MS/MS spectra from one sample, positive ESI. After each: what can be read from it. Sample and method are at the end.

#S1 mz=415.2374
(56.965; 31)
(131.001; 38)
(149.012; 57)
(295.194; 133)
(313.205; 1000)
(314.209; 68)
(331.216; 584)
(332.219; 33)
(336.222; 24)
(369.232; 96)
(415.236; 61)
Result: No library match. Candidate ion formulas, none certain: C19H35N4O4S+, score 0.24. tR 7.6 min.

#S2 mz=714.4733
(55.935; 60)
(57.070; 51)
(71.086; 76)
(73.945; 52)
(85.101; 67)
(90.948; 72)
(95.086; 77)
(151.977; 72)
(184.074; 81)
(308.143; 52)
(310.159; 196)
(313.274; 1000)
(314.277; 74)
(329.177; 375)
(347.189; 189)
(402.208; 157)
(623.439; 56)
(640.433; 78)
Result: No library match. Formula: undetermined. Small ions: 95.086 C7H11+, 85.101 C6H13+, 71.086 C5H11+, 57.070 C4H9+. tR 7.6 min.

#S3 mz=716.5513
(54.020; 23)
(56.937; 26)
(63.925; 28)
(89.060; 1000) = C4H9O2+
(102.068; 36)
(133.086; 615) = C6H13O3+
(149.865; 34)
(167.039; 36)
(177.112; 156) = C8H17O4+
(480.817; 37)
Result: Tentatively CCCCCCCCCCCCCCOCCOCCOCCOCCOCCOCCOCCOCCOCCOCCOCCO or a related isomer (C36H74O12, [M+NH4]+). Class: Organooxygen compounds. tR 7.6 min.
Candidates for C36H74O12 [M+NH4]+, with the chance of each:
  0.61 CCCCCCCCCCCCCCOCCOCCOCCOCCOCCOCCOCCOCCOCCOCCOCCO
  0.39 not listed

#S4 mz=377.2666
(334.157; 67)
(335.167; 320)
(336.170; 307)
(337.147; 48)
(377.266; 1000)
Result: Composition C21H38NaO4+; not identified further. This ion alone may not settle the call. tR 7.6 min.

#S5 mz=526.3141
(57.070; 148) = C4H9+
(60.045; 113) = C2H6NO+
(71.086; 143) = C5H11+
(81.070; 73) = C6H9+
(85.101; 109) = C6H13+
(88.039; 666) = C3H6NO2+
(95.085; 97) = C7H11+
(97.101; 60) = C7H13+
(98.984; 148) = H4O4P+
(104.107; 181) = C5H14NO+
(106.050; 342) = C3H8NO3+
(155.010; 385) = C3H8O5P+
(173.021; 64) = C3H10O6P+
(184.073; 178) = C5H15NO4P+
(341.306; 1000) = C21H41O3+
(342.309; 113)
(354.300; 87) = C21H40NO3+
(421.272; 93) = C21H42O6P+
Result: Tentatively the lipid LPS 18:0 (C24H48NO9P, [M+H]+). tR 7.6 min.

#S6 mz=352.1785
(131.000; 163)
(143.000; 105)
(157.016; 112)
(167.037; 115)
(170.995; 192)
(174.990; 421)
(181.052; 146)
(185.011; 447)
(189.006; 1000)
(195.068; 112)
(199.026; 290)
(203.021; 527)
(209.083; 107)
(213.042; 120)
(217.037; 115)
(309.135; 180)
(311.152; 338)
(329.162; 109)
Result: Likely metal adduct ion. tR 7.7 min.

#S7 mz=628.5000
(87.044; 56) = C4H7O2+
(89.060; 1000) = C4H9O2+
(133.086; 667) = C6H13O3+
(177.112; 158) = C8H17O4+
(221.138; 21)
(415.254; 104) = C18H39O10+
Result: Tentatively CCCCCCCCCCCCCCOCCOCCOCCOCCOCCOCCOCCOCCOCCO or a related isomer (C32H66O10, [M+NH4]+). tR 7.7 min.
Candidates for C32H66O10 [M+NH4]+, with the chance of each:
  0.66 CCCCCCCCCCCCCCOCCOCCOCCOCCOCCOCCOCCOCCOCCO
  0.34 not listed

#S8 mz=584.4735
(87.044; 37)
(89.060; 1000) = C4H9O2+
(107.070; 33)
(133.086; 598) = C6H13O3+
(177.112; 191) = C8H17O4+
(371.228; 200) = C16H35O9+
Result: Tentatively CCCCCCCCCCCCCCOCCOCCOCCOCCOCCOCCOCCOCCO or a related isomer (C30H62O9, [M+NH4]+). Class: Organooxygen compounds. tR 7.7 min.
Candidates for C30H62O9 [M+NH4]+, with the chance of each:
  0.60 CCCCCCCCCCCCCCOCCOCCOCCOCCOCCOCCOCCOCCO
  0.40 not listed

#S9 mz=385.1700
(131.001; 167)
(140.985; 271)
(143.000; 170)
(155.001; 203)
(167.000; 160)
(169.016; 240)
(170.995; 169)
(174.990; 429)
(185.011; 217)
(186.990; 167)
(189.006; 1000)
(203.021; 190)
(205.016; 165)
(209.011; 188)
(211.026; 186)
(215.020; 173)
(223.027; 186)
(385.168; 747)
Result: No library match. Formula: undetermined. tR 7.7 min.

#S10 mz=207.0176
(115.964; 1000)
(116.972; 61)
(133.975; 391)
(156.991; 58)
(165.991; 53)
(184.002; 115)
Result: Likely inorganic or metal-containing ion. A better scan would help confirm this. tR 7.7 min.

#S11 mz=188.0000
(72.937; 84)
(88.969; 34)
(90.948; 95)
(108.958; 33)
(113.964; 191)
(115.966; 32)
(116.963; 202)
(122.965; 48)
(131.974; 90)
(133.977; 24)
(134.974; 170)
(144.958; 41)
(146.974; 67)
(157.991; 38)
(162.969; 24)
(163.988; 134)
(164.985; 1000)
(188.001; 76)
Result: Likely inorganic or metal-containing ion. tR 7.7 min.

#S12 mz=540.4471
(89.060; 1000)
(112.028; 103)
(133.086; 630)
(149.013; 37)
(177.112; 159)
(221.139; 28)
(223.050; 33)
(231.143; 37)
(239.150; 38)
(327.202; 227) = C14H31O8+
(362.259; 30)
(363.266; 39)
(363.767; 25)
(375.268; 32)
Result: Tentatively CCCCCCCCCCCCCCOCCOCCOCCOCCOCCOCCOCCO or a related isomer (C28H58O8, [M+NH4]+). tR 7.7 min.
Candidates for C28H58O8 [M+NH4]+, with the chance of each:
  0.59 CCCCCCCCCCCCCCOCCOCCOCCOCCOCCOCCOCCO
  0.41 not listed

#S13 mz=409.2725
(55.935; 58)
(57.034; 102) = C3H5O+
(57.070; 86) = C4H9+
(69.070; 125) = C5H9+
(71.086; 55) = C5H11+
(81.070; 67) = C6H9+
(83.086; 174) = C6H11+
(95.085; 95) = C7H11+
(97.102; 126) = C7H13+
(113.000; 732) = CH6O4P+
(169.026; 1000) = C4H10O5P+
(256.077; 53)
(333.154; 70)
(334.160; 66)
(335.165; 284)
(336.174; 192)
(337.183; 90)
(355.194; 62)
Result: Ion formula probably C20H42O6P+. A better scan would help confirm this. tR 7.7 min.
Candidates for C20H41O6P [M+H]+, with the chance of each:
  0.12 CCCCCCCCCCCCCCCC1OCC(COP(=O)(O)OC)O1 (in silico)
  0.88 not listed

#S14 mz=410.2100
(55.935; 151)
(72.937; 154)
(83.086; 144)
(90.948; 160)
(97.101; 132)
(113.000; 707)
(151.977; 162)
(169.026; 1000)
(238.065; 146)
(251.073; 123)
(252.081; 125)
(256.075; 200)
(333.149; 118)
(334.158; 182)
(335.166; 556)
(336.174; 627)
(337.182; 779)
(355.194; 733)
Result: Likely iron adduct ion: FeC16H39N4O2Cl+. A better scan would help confirm this. tR 7.7 min.

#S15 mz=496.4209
(86.097; 63)
(89.060; 1000)
(104.107; 265)
(133.086; 547)
(177.112; 164)
(184.074; 276)
(239.149; 33)
(283.175; 353) = C12H27O7+
Result: Ion formula probably C26H58NO7+. A better scan would help confirm this. tR 7.7 min.

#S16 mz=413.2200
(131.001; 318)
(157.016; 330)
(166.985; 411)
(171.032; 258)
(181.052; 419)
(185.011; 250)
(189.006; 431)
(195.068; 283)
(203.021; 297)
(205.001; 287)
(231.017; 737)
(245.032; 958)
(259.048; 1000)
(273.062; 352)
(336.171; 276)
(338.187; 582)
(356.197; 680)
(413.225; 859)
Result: Likely calcium adduct ion: CaC18H35N3O5+. tR 7.8 min.

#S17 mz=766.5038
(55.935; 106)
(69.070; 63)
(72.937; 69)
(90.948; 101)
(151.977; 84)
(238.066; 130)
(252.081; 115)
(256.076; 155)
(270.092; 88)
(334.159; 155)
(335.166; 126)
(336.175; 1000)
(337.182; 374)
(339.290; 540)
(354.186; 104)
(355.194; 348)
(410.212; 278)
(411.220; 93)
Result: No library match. Formula: undetermined. Small ions: 69.070 C5H9+. tR 7.8 min.

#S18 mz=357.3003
(57.070; 408) = C4H9+
(67.055; 423) = C5H7+
(69.070; 685) = C5H9+
(71.086; 313) = C5H11+
(81.070; 695) = C6H9+
(83.086; 699) = C6H11+
(93.070; 394) = C7H9+
(95.086; 775) = C7H11+
(97.065; 306) = C6H9O+
(97.101; 514) = C7H13+
(107.086; 452) = C8H11+
(109.101; 522) = C8H13+
(121.101; 1000) = C9H13+
(135.117; 857) = C10H15+
(149.133; 384) = C11H17+
(247.242; 652) = C18H31+
(265.253; 469) = C18H33O+ (C3H8O3 lost)
(339.290; 304) = C21H39O3+ (H2O lost)
Result: Tentatively the lipid MG 18:1 (C21H40O4, [M+H]+). tR 7.8 min.

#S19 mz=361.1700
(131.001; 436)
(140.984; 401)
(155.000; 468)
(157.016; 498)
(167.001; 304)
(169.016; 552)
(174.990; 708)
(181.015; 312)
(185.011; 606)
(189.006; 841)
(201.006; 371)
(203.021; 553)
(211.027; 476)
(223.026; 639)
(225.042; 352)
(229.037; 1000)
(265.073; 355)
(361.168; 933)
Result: Likely nickel adduct ion: NiC17H35O2S+. tR 7.8 min.

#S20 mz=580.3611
(57.070; 105) = C4H9+
(60.045; 104) = C2H6NO+
(69.070; 195) = C5H9+
(71.086; 66) = C5H11+
(81.070; 105) = C6H9+
(83.086; 173) = C6H11+
(88.039; 1000) = C3H6NO2+
(95.086; 210) = C7H11+
(97.101; 222) = C7H13+
(98.984; 175) = H4O4P+
(106.050; 564) = C3H8NO3+
(109.101; 96) = C8H13+
(123.117; 79) = C9H15+
(155.011; 437) = C3H8O5P+
(173.021; 100) = C3H10O6P+
(321.317; 184) = C22H41O+
(395.353; 865) = C25H47O3+
(396.357; 158)
Result: Tentatively the lipid LPS 22:1 (C28H54NO9P, [M+H]+). tR 7.8 min.

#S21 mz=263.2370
(67.055; 464) = C5H7+
(81.070; 754) = C6H9+
(83.086; 161) = C6H11+
(93.070; 189) = C7H9+
(95.086; 776) = C7H11+
(107.086; 170) = C8H11+
(109.101; 534) = C8H13+
(119.086; 153) = C9H11+
(121.101; 239) = C9H13+
(123.117; 239) = C9H15+
(133.101; 221) = C10H13+
(135.117; 188) = C10H15+
(147.117; 177) = C11H15+
(149.133; 167) = C11H17+
(161.133; 159) = C12H17+
(175.148; 146) = C13H19+ (C5H12O lost)
(245.227; 542) = C18H29+ (H2O lost)
(263.237; 1000) = C18H31O+ (precursor)
Result: Composition C18H31O+; not identified further. Class: Fatty Acyls. tR 7.8 min.

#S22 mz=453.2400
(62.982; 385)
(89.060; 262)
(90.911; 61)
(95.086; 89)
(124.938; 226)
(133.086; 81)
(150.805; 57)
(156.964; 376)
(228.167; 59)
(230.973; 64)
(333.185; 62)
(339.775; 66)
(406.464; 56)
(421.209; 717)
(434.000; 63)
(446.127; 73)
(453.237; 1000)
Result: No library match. Formula: undetermined. Small ions: 95.086 C7H11+, 89.060 C4H9O2+. tR 7.8 min.

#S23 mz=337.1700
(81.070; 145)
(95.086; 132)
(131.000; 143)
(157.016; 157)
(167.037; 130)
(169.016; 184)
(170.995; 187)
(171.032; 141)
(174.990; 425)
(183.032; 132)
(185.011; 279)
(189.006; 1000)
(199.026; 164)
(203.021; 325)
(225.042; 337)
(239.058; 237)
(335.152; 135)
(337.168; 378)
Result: Likely nickel adduct ion: NiC15H35O2S+. tR 7.8 min.

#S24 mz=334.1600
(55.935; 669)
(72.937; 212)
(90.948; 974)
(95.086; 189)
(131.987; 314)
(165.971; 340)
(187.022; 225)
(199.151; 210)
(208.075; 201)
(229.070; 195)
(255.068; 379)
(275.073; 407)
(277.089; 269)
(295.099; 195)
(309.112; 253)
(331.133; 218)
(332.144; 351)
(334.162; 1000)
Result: Likely iron adduct ion: FeC15H33NOCl+. A better scan would help confirm this. tR 7.9 min.

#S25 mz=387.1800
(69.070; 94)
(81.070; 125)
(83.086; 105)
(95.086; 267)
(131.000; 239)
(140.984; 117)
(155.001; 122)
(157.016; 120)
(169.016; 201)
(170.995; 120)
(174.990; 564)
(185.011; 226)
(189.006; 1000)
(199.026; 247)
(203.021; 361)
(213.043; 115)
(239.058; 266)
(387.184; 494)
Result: Likely metal adduct ion. tR 7.9 min.

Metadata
Sample origin: Mus musculus
Mass spectrometer: Q Exactive
Preparation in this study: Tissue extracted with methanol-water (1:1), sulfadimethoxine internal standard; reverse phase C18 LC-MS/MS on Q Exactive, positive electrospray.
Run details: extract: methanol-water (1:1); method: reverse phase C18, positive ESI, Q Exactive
Dataset: ABX 3D Mouse Plates 1-16
